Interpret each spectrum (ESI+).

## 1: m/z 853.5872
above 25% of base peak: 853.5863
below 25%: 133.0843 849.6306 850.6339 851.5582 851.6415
Best ion formula, uncertain: C42H86NaO15+. This ion alone may not settle the call. Retention 7.0 min.

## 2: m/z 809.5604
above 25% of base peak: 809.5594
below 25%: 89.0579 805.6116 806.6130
Best ion formula, uncertain: C40H82NaO14+. This ion alone may not settle the call. Retention 7.0 min.

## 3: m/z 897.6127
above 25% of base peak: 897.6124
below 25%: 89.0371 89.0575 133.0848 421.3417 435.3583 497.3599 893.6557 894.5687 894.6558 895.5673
Best ion formula, uncertain: C44H90NaO16+. This ion alone may not settle the call. Retention 7.0 min.

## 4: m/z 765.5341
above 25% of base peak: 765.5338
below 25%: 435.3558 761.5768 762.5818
Best ion formula, uncertain: C38H78NaO13+. This ion alone may not settle the call. Retention 7.0 min.

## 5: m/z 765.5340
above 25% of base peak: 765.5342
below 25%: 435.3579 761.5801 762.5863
Best ion formula, uncertain: C38H78NaO13+. This ion alone may not settle the call. Retention 7.0 min.

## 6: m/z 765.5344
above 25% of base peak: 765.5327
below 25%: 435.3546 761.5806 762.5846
Best ion formula, uncertain: C38H78NaO13+. This ion alone may not settle the call. Retention 7.0 min.

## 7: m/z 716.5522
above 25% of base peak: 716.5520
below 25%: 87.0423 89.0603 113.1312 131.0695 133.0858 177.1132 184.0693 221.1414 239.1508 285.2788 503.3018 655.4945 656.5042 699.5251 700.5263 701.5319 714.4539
Best ion formula, uncertain: C36H78NO12+. This scan alone may not settle the call. Estimated probability 0.79. Retention 7.0 min.
Annotated peaks: 89.0603: C4H9O2+; 131.0695: C6H11O3+; 133.0858: C6H13O3+; 239.1508: C13H21NO3+•; 285.2788: C18H37O2+; 699.5251: C36H75O12+ loss of NH3; 716.5520: C36H78NO12+ (precursor)
Structure candidates for C36H74O12 [M+NH4]+, most likely first: CCCCCCCCCCCCCCOCCOCCOCCOCCOCCOCCOCCOCCOCCOCCOCCO (0.14); none of these (0.86)

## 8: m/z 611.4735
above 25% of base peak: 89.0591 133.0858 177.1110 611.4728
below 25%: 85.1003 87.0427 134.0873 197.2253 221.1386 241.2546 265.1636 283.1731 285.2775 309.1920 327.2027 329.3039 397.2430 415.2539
Likely CCCCCCCCCCCCCCOCCOCCOCCOCCOCCOCCOCCOCCOCCO or a close isomer (C32H66O10, [M+H]+). Likely class: Organooxygen compounds. Estimated probability 0.71. Retention 7.1 min.
Annotated peaks: 85.1003: C6H13+; 89.0591: C4H9O2+; 133.0858: C6H13O3+; 197.2253: C14H29+; 221.1386: C10H21O5+; 265.1636: C12H25O6+; 285.2775: C18H37O2+; 329.3039: C20H41O3+; 397.2430: C18H37O9+; 415.2539: C18H39O10+; 611.4728: C32H67O10+ (precursor)
Structure candidates for C32H66O10 [M+H]+, most likely first: CCCCCCCCCCCCCCOCCOCCOCCOCCOCCOCCOCCOCCOCCO (0.71); none of these (0.29)

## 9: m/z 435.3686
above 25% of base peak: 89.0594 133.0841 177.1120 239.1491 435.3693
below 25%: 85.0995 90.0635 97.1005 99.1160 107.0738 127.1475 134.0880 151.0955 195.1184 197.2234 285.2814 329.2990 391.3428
Likely formula C24H50O6 ([M+H]+, ion C24H51O6+). This scan alone may not settle the call. Estimated probability 0.78. Retention 7.2 min.
Annotated peaks: 97.1005: C7H13+; 99.1160: C7H15+; 127.1475: C9H19+; 151.0955: C6H15O4+; 239.1491: C10H23O6+; 391.3428: C22H47O5+ loss of C2H4O; 435.3693: C24H51O6+ (precursor)
Structure candidates for C24H50O6 [M+H]+, most likely first: CCCCCCCCCCCCCCOCCOCCOCCOCCOCCO (0.34); CCCCCCCCOCCOCCOCCOCCOCCOCCCCCC (0.17); CCCCCCCCCCOCCOCCOCCOCCOCCOCCCC (0.05); CCCCCCCOCCOCCOCCOCCOCCOCCCCCCC (0.05); none of these (0.39)

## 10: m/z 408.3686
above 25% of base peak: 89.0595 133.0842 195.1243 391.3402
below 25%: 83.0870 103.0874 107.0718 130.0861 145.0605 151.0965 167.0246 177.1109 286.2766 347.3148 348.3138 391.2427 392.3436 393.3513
[M+NH4]+ of C22H46O5; a weak lead is 2-[2-[2-(2-tetradecoxyethoxy)ethoxy]ethoxy]ethanol, CCCCCCCCCCCCCCOCCOCCOCCOCCO or something close to it. Likely class: Organooxygen compounds. This scan alone may not settle the call. Estimated probability 0.63. Retention 7.2 min.
Annotated peaks: 151.0965: C6H15O4+; 347.3148: C20H43O4+ loss of C2H7NO; 391.3402: C22H47O5+ loss of NH3
Structure candidates for C22H46O5 [M+NH4]+, most likely first: 2-[2-[2-(2-tetradecoxyethoxy)ethoxy]ethoxy]ethanol, CCCCCCCCCCCCCCOCCOCCOCCOCCO (0.63); none of these (0.37)

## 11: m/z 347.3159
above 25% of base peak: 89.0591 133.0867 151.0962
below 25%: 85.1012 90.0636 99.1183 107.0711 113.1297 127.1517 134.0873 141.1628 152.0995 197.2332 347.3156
Likely formula C20H42O4 ([M+H]+, ion C20H43O4+). This scan alone may not settle the call. Estimated probability 0.78. Retention 7.2 min.
Annotated peaks: 85.1012: C6H13+; 107.0711: C4H11O3+; 151.0962: C6H15O4+; 347.3156: C20H43O4+ (precursor)
Structure candidates for C20H42O4 [M+H]+, most likely first: 2-[2-(2-tetradecoxyethoxy)ethoxy]ethanol, CCCCCCCCCCCCCCOCCOCCOCCO (0.35); 1-[2-[2-(2-hexoxyethoxy)ethoxy]ethoxy]octane, CCCCCCCCOCCOCCOCCOCCCCCC (0.03); none of these (0.62)

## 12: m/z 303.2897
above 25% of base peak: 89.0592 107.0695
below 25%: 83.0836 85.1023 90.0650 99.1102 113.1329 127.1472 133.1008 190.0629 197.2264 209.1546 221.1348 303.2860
[M+H]+ of C18H38O3; a weak lead is 2-(2-tetradecoxyethoxy)ethanol, CCCCCCCCCCCCCCOCCOCCO or something close to it. Estimated probability 0.51. Retention 7.2 min.
Annotated peaks: 107.0695: C4H11O3+; 113.1329: C8H17+; 127.1472: C9H19+; 197.2264: C14H29+; 303.2860: C18H39O3+ (precursor)
Structure candidates for C18H38O3 [M+H]+, most likely first: 2-(2-tetradecoxyethoxy)ethanol, CCCCCCCCCCCCCCOCCOCCO (0.51); none of these (0.49)

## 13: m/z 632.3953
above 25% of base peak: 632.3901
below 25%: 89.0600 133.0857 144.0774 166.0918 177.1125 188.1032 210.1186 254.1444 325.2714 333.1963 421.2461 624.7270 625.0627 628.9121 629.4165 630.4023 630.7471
Fragments with one fitting formula: 133.0857 C6H13O3+, 89.0600 C4H9O2+. Commonly read as 133.0857 (polyethylene glycol unit), 89.0600 (polyethylene glycol unit), though other structures fit. Formula: undetermined. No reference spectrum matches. Retention 7.2 min.

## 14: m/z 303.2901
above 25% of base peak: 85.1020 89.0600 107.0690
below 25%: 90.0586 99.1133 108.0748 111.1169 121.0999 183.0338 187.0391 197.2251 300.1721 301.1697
Best ion formula, uncertain: C18H39O3+. This scan alone may not settle the call. Retention 7.2 min.

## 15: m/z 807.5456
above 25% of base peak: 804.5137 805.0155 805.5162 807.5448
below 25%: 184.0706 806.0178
Best ion formula, uncertain: C40H80NaO14+. This ion alone may not settle the call. Retention 7.3 min.
